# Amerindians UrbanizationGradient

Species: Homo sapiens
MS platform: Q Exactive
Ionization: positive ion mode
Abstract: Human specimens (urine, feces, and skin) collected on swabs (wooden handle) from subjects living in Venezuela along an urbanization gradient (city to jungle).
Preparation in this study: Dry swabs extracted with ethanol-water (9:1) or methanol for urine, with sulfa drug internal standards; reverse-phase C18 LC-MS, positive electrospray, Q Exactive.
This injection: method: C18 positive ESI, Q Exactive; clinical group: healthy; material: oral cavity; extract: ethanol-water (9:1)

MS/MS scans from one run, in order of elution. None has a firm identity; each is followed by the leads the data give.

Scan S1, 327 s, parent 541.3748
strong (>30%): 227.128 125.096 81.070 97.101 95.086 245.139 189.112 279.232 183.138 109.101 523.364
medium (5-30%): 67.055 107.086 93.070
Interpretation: Ion formula probably C30H53O8+.
Assigned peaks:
- 523.364: C30H51O7+
- 279.232: C18H31O2+
- 245.139: C12H21O5+
- 227.128: C12H19O4+
- 189.112: C9H17O4+
- 183.138: C11H19O2+
- 109.101: C8H13+
- 107.086: C8H11+
- 97.101: C7H13+
- 95.086: C7H11+
- 93.070: C7H9+
- 81.070: C6H9+
- 67.055: C5H7+

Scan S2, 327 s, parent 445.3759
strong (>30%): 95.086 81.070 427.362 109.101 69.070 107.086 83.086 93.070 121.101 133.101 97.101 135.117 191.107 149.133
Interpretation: Low-mass fragments fit 149.133 C11H17+, 135.117 C10H15+, 109.101 C8H13+, 107.086 C8H11+, 97.101 C7H13+, 95.086 C7H11+, 93.070 C7H9+, 83.086 C6H11+, 81.070 C6H9+, 69.070 C5H9+.

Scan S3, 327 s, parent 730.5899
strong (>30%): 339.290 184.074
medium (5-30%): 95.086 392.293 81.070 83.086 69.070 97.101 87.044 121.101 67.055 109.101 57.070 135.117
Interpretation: Low-mass fragments fit 135.117 C10H15+, 109.101 C8H13+, 97.101 C7H13+, 95.086 C7H11+, 87.044 C4H7O2+, 83.086 C6H11+, 81.070 C6H9+, 69.070 C5H9+, 67.055 C5H7+, 57.070 C4H9+. Formula candidates: C45H81NO4P+, score 0.19.

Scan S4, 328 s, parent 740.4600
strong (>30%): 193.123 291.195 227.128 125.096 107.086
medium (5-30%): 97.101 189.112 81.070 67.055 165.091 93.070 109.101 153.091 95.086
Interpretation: Low-mass fragments fit 109.101 C8H13+, 107.086 C8H11+, 97.101 C7H13+, 95.086 C7H11+, 93.070 C7H9+, 81.070 C6H9+, 67.055 C5H7+. Formula candidates: C39H66NO12+, score 0.21.

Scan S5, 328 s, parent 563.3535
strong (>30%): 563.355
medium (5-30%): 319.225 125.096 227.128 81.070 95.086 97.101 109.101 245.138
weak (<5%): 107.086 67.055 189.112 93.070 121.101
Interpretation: C30H52NaO8+; most likely C30H52O8 as [M+Na]+. No structure assigned. A better scan would help confirm this.
Assigned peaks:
- 563.355: C30H52NaO8+ precursor
- 319.225: C18H32NaO3+
- 245.138: C12H21O5+
- 227.128: C12H19O4+
- 189.112: C9H17O4+
- 109.101: C8H13+
- 107.086: C8H11+
- 97.101: C7H13+
- 95.086: C7H11+
- 93.070: C7H9+
- 81.070: C6H9+
- 67.055: C5H7+

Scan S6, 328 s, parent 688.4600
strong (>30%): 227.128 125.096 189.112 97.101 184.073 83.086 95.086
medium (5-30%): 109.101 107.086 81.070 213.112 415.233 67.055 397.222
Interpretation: Low-mass fragments fit 109.101 C8H13+, 107.086 C8H11+, 97.101 C7H13+, 95.086 C7H11+, 83.086 C6H11+, 81.070 C6H9+, 67.055 C5H7+. Formula candidates: C36H66NO11+, score 0.20.

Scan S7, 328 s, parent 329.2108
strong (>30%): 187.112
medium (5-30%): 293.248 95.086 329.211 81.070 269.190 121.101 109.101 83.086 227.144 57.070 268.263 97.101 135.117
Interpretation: [M+H]+ of C21H28O3; a weak lead is methyl 7-oxodehydroabietate, COC(=O)C1(C)CCCC2(C)c3ccc(C(C)C)cc3C(=O)CC12 or something close to it.
Assigned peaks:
- 329.211: C21H29O3+ precursor
- 269.190: C19H25O+
- 227.144: C16H19O+
- 187.112: C13H15O+
- 135.117: C10H15+
- 109.101: C8H13+
- 97.101: C7H13+
- 95.086: C7H11+
- 83.086: C6H11+
- 81.070: C6H9+
- 57.070: C4H9+
Candidates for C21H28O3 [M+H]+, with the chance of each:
- methyl 7-oxodehydroabietate, COC(=O)C1(C)CCCC2(C)c3ccc(C(C)C)cc3C(=O)CC12 (0.36)
- COC(=O)C1(C)CCCC2(C)c3cc(O)c(C(C)C)cc3C=CC12 (0.06)
- C=C(C)c1cc(O)cc2c1CCC1C(C)(C(=O)OC)CCCC21C (0.05)
- other (0.53)

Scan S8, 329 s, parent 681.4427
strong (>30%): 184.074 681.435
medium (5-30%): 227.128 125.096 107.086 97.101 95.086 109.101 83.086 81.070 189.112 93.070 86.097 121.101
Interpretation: Low-mass fragments fit 109.101 C8H13+, 107.086 C8H11+, 97.101 C7H13+, 95.086 C7H11+, 93.070 C7H9+, 86.097 C5H12N+, 83.086 C6H11+, 81.070 C6H9+.
